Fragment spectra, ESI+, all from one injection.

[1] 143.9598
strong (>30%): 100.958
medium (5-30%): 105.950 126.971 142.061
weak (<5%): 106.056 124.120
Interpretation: Likely inorganic or metal-containing ion. Estimated probability 0.80. Retention 1174 s.

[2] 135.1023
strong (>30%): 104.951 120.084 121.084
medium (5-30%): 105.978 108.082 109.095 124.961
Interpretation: Tentative composition C6H15O3+. Much of the strong signal is not assigned to this ion. Retention 1186 s.

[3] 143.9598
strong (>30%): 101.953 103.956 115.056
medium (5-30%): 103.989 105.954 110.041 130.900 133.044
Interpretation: Likely inorganic or metal-containing ion. Estimated probability 0.65. Retention 1190 s.

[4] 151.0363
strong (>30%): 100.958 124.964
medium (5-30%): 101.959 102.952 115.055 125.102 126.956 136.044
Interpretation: Likely inorganic or metal-containing ion. Estimated probability 0.80. Retention 1200 s.

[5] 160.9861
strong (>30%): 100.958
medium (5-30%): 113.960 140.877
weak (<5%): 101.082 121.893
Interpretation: Likely inorganic or metal-containing ion. Estimated probability 0.65. Retention 1210 s.

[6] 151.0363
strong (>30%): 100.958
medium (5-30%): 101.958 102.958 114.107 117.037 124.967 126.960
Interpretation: Likely inorganic or metal-containing ion. Estimated probability 0.80. Retention 1212 s.

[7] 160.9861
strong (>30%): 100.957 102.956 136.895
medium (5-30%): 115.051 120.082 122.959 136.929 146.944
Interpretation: Likely inorganic or metal-containing ion. Estimated probability 0.65. Retention 1216 s.

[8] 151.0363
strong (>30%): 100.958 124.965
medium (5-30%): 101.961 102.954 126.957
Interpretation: Likely inorganic or metal-containing ion. Estimated probability 0.80. Retention 1224 s.

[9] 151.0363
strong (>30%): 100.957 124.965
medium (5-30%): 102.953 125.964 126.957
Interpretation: Likely inorganic or metal-containing ion. Estimated probability 0.80. Retention 1230 s.

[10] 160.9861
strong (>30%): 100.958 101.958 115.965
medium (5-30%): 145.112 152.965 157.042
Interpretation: Likely inorganic or metal-containing ion. Estimated probability 0.65. Retention 1236 s.

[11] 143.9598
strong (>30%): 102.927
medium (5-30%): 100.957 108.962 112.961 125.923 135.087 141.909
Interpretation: Likely inorganic or metal-containing ion. Estimated probability 0.65. Retention 1239 s.

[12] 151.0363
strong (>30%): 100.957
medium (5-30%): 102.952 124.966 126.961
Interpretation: Likely inorganic or metal-containing ion. Estimated probability 0.80. Retention 1242 s.

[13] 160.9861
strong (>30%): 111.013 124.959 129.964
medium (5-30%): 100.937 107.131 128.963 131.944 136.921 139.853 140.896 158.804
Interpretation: Likely inorganic or metal-containing ion. Estimated probability 0.65. Retention 1250 s.

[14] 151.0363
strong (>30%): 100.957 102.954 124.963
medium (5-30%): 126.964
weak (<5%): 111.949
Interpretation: Likely inorganic or metal-containing ion. Estimated probability 0.80. Retention 1250 s.

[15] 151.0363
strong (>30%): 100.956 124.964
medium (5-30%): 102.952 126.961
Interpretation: Likely inorganic or metal-containing ion. Estimated probability 0.80. Retention 1263 s.

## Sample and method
Instrument: 6530 QTOF/MS
Run type: blank
Title: sildenafil citrate in vitro metabolism data at human, rat, mouse, monkey, dog microsome
